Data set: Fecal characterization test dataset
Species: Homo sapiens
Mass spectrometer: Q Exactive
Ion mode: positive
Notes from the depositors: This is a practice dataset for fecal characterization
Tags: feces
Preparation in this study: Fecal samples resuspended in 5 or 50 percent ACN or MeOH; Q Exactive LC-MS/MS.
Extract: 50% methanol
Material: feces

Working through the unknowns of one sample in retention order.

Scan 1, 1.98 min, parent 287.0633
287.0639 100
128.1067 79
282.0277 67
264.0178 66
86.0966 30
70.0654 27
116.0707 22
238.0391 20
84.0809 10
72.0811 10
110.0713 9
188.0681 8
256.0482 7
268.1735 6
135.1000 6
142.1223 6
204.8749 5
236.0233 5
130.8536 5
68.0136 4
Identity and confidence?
Low-mass fragments fit 116.0707 C5H10NO2+, 110.0713 C5H8N3+, 86.0966 C5H12N+, 84.0809 C5H10N+, 72.0811 C4H10N+, 70.0654 C4H8N+, 68.0136 C3H2NO+.

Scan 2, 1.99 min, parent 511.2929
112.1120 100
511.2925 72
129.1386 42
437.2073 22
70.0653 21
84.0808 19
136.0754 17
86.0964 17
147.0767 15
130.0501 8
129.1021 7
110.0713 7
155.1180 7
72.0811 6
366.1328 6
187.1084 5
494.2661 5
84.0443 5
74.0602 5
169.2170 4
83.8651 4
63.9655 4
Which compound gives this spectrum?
Low-mass fragments fit 155.1180 C8H15N2O+, 147.0767 C5H11N2O3+, 136.0754 C8H10NO+, 130.0501 C5H8NO3+, 129.1386 C7H17N2+, 129.1021 C6H13N2O+, 112.1120 C7H14N+, 110.0713 C5H8N3+, 86.0964 C5H12N+, 84.0808 C5H10N+, 84.0443 C4H6NO+, 72.0811 C4H10N+, 70.0653 C4H8N+. Candidate ion formulas, none certain: C28H39N4O5+ (94% of fragment height).

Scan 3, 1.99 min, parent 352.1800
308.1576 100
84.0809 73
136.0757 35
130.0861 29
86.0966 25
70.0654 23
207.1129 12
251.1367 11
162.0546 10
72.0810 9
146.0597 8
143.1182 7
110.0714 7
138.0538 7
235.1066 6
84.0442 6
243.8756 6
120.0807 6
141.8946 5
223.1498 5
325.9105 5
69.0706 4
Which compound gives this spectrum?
Low-mass fragments fit 143.1182 C7H15N2O+, 136.0757 C8H10NO+, 130.0861 C6H12NO2+, 120.0807 C8H10N+, 110.0714 C5H8N3+, 86.0966 C5H12N+, 84.0809 C5H10N+, 84.0442 C4H6NO+, 72.0810 C4H10N+, 70.0654 C4H8N+.

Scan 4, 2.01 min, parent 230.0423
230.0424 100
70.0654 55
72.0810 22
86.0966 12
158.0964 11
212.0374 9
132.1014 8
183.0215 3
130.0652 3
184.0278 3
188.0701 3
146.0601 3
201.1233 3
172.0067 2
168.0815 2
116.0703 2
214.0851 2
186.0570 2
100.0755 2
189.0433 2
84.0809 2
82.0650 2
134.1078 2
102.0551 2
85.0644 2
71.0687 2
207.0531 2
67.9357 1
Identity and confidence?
Tentative composition C10H9NNaO4+. Another ion of the same compound would help confirm this.

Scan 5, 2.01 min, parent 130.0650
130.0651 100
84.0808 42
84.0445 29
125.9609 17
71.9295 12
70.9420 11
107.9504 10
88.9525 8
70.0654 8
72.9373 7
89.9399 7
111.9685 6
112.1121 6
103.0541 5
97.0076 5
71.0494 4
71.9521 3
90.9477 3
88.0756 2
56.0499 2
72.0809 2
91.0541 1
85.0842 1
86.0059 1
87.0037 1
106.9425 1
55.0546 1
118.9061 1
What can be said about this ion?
Tentative composition C9H8N+. The call may need more than this one scan. Some main peaks are unassigned, so the spectrum may be mixed.

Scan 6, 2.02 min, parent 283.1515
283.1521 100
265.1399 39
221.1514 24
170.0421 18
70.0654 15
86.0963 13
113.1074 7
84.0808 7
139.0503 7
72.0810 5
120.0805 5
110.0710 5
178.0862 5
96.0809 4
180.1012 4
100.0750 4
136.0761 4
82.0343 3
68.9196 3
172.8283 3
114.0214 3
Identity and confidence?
Low-mass fragments fit 136.0761 C8H10NO+, 120.0805 C8H10N+, 113.1074 C6H13N2+, 110.0710 C5H8N3+, 96.0809 C6H10N+, 86.0963 C5H12N+, 84.0808 C5H10N+, 72.0810 C4H10N+, 70.0654 C4H8N+.

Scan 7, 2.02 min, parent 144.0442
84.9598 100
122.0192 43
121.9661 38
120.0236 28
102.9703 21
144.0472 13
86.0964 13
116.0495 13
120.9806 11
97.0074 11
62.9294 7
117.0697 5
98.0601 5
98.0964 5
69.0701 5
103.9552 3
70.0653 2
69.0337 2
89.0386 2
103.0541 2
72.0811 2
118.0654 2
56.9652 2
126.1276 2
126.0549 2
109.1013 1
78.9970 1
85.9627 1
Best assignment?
Tentative composition C9H6NO+. Another ion of the same compound would help confirm this. Some main peaks are unassigned, so the spectrum may be mixed.

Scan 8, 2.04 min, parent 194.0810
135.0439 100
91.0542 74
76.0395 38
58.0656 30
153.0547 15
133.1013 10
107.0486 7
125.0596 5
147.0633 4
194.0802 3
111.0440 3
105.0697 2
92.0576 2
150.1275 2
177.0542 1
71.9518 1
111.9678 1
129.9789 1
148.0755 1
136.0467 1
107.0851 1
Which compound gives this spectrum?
[M+H]+ of C10H11NO3, probably Phenylacetylglycine, O=C(O)CNC(=O)Cc1ccccc1. Likely class: Carboxylic acids and derivatives.
Annotated peaks: 194.0802: C10H12NO3+ (precursor) | 153.0547: C8H9O3+ loss of C2H3N | 135.0439: C8H7O2+ loss of C2H5NO | 125.0596: C7H9O2+ loss of C3H3NO | 107.0486: C7H7O+ loss of C3H5NO2 | 91.0542: C7H7+ benzyl/tropylium | 76.0395: C2H6NO2+ loss of C8H6O | 58.0656: C3H8N+ loss of C7H4O3
Structure candidates for C10H11NO3 [M+H]+, most likely first: Phenylacetylglycine, O=C(O)CNC(=O)Cc1ccccc1 (89%) | none of these (11%)

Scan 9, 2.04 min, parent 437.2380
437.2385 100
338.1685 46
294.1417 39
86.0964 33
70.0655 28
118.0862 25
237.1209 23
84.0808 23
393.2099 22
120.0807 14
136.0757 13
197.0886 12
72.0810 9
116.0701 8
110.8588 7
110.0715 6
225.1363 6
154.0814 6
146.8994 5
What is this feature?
Tentative composition C19H34N4NaO6+. Another ion of the same compound would help confirm this.
Annotated peaks: 437.2385: C19H34N4NaO6+ (precursor) | 393.2099: C17H30N4NaO5+ loss of C2H4O | 338.1685: C14H25N3NaO5+ loss of C5H9NO | 294.1417: C12H21N3NaO4+ loss of C7H13NO2 | 237.1209: C10H18N2NaO3+ | 225.1363: C13H18N2Na+ | 154.0814: C3H12N3O4+ | 136.0757: C8H10NO+ | 120.0807: C8H10N+ | 118.0862: C5H12NO2+ | 116.0701: C5H10NO2+ | 110.0715: C5H8N3+ | 86.0964: C5H12N+ | 84.0808: C5H10N+ | 72.0810: C4H10N+ | 70.0655: C4H8N+

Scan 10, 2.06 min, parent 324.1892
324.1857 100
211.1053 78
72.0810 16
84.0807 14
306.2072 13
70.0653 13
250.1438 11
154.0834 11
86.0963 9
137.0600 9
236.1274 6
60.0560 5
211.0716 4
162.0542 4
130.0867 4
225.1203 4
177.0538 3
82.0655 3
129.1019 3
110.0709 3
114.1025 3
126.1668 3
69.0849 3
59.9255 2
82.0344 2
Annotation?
Low-mass fragments fit 86.0963 C5H12N+, 84.0807 C5H10N+, 72.0810 C4H10N+, 70.0653 C4H8N+.

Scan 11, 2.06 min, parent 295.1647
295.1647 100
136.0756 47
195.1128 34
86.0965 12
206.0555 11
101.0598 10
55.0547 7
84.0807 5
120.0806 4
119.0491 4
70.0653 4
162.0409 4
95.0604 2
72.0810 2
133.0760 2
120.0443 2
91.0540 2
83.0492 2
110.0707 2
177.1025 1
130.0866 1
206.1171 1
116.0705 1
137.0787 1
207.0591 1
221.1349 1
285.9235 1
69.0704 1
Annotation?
Likely H-Tyr-Leu-OH, CC(C)CC(NC(=O)C(N)Cc1ccc(O)cc1)C(=O)O or a close isomer (C15H22N2O4, [M+H]+). Likely class: Carboxylic acids and derivatives.
Annotated peaks: 295.1647: C15H23N2O4+ (precursor) | 195.1128: C10H15N2O2+ loss of C5H8O2 | 136.0756: C8H10NO+ loss of C7H13NO3 | 133.0760: C8H9N2+ loss of C7H14O4 | 120.0806: C8H10N+ loss of C7H13NO4 | 119.0491: C8H7O+ loss of C7H16N2O3 | 101.0598: C5H9O2+ loss of C10H14N2O2 | 95.0604: C5H7N2+ | 86.0965: C5H12N+ | 84.0807: C5H10N+ | 72.0810: C4H10N+ | 70.0653: C4H8N+ | 55.0547: C4H7+
Structure candidates for C15H22N2O4 [M+H]+, most likely first: H-Tyr-Ile-OH, CCC(C)C(NC(=O)C(N)Cc1ccc(O)cc1)C(=O)O (15%) | H-Tyr-Leu-OH, CC(C)CC(NC(=O)C(N)Cc1ccc(O)cc1)C(=O)O (9%) | none of these (76%)

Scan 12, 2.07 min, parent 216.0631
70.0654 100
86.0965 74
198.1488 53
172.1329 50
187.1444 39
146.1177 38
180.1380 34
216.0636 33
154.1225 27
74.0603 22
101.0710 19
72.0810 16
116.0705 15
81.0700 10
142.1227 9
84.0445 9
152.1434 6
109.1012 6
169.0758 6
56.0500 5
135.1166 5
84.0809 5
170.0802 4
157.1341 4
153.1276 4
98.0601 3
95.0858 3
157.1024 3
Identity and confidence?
Ion formula C10H11NNaO3+; adduct and structure open. Another ion of the same compound would help confirm this. Some main peaks are unassigned, so the spectrum may be mixed.

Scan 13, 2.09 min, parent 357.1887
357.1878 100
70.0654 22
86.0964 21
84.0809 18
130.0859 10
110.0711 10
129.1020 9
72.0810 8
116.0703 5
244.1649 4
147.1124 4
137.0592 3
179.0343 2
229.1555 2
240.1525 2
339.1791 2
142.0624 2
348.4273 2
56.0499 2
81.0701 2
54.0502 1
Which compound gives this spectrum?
Low-mass fragments fit 147.1124 C6H15N2O2+, 129.1020 C6H13N2O+, 116.0703 C5H10NO2+, 110.0711 C5H8N3+, 86.0964 C5H12N+, 84.0809 C5H10N+, 81.0701 C6H9+, 72.0810 C4H10N+, 70.0654 C4H8N+, 56.0499 C3H6N+.

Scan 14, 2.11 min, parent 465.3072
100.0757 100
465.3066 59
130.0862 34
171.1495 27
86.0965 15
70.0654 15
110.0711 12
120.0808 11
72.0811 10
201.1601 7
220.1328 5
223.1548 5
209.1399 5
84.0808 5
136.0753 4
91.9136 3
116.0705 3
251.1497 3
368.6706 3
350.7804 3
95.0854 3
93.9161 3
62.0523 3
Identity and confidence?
C24H41N4O5+; most likely C24H40N4O5 as [M+H]+. No structure assigned.
Annotated peaks: 465.3066: C24H41N4O5+ (precursor) | 220.1328: C13H18NO2+ | 209.1399: C10H17N4O+ | 201.1601: C10H21N2O2+ | 171.1495: C9H19N2O+ | 136.0753: C8H10NO+ | 130.0862: C6H12NO2+ | 120.0808: C8H10N+ | 110.0711: C5H8N3+ | 100.0757: C5H10NO+ | 86.0965: C5H12N+ | 84.0808: C5H10N+ | 72.0811: C4H10N+ | 70.0654: C4H8N+
Structure candidates for C24H40N4O5 [M+H]+, most likely first: CC(=O)NCCCNCCCCN(CCCNC(=O)C(C)O)C(=O)CCc1ccc(O)cc1 (in silico) (11%) | none of these (89%)

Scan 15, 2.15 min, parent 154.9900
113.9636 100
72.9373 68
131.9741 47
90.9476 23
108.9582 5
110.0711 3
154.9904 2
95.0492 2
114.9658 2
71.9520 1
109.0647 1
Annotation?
Reads as inorganic or metal-containing ion.

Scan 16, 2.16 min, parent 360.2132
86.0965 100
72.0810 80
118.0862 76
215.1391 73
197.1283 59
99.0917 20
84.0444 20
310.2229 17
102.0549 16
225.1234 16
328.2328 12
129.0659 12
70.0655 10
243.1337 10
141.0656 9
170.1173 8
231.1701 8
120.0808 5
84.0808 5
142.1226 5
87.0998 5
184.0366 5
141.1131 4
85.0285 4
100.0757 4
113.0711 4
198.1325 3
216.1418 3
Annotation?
Tentatively Glu-Ile-Val, CCC(C)C(NC(=O)C(N)CCC(=O)O)C(=O)NC(C(=O)O)C(C)C or a related isomer (C16H29N3O6, [M+H]+). Likely class: Polypeptides.
Annotated peaks: 243.1337: C11H19N2O4+ loss of C5H11NO2 | 231.1701: C11H23N2O3+ loss of C5H7NO3 | 225.1234: C11H17N2O3+ loss of C5H13NO3 | 215.1391: C10H19N2O3+ loss of C6H11NO3 | 197.1283: C10H17N2O2+ loss of C6H13NO4 | 170.1173: C9H16NO2+ loss of C7H14N2O4 | 142.1226: C8H16NO+ | 141.0656: C6H9N2O2+ | 129.0659: C5H9N2O2+ | 120.0808: C8H10N+ | 118.0862: C5H12NO2+ | 102.0549: C4H8NO2+ | 99.0917: C5H11N2+ | 86.0965: C5H12N+ | 84.0808: C5H10N+ | 84.0444: C4H6NO+ | 72.0810: C4H10N+ | 70.0655: C4H8N+
Structure candidates for C16H29N3O6 [M+H]+, most likely first: Glu-Ile-Val, CCC(C)C(NC(=O)C(N)CCC(=O)O)C(=O)NC(C(=O)O)C(C)C (34%) | Glu-Leu-Val, CC(C)CC(NC(=O)C(N)CCC(=O)O)C(=O)NC(C(=O)O)C(C)C (9%) | none of these (57%)

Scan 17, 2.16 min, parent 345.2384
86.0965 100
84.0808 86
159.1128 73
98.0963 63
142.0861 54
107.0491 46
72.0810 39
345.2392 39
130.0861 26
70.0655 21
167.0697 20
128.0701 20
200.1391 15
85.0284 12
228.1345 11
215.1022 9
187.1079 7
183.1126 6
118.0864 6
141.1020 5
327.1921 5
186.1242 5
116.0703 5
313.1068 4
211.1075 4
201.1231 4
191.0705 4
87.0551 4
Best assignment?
Low-mass fragments fit 159.1128 C7H15N2O2+, 142.0861 C7H12NO2+, 141.1020 C7H13N2O+, 130.0861 C6H12NO2+, 118.0864 C5H12NO2+, 107.0491 C7H7O+, 98.0963 C6H12N+, 86.0965 C5H12N+, 85.0284 C4H5O2+, 84.0808 C5H10N+, 72.0810 C4H10N+, 70.0655 C4H8N+. Candidate ion formulas, none certain: C17H33N2O5+ (94% of fragment height).

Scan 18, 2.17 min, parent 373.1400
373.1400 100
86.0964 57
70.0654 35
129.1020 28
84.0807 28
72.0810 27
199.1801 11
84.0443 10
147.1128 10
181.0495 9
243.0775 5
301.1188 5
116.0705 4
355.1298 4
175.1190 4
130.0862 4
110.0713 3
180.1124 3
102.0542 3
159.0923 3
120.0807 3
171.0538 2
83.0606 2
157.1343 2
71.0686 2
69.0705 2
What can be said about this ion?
Low-mass fragments fit 147.1128 C6H15N2O2+, 130.0862 C6H12NO2+, 129.1020 C6H13N2O+, 116.0705 C5H10NO2+, 110.0713 C5H8N3+, 86.0964 C5H12N+, 84.0807 C5H10N+, 84.0443 C4H6NO+, 72.0810 C4H10N+, 70.0654 C4H8N+.

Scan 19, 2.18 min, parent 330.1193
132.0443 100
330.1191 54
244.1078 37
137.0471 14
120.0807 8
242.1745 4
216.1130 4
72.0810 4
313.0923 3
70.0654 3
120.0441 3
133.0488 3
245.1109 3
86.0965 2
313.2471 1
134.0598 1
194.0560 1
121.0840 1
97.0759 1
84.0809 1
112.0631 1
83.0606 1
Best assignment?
Low-mass fragments fit 120.0807 C8H10N+.
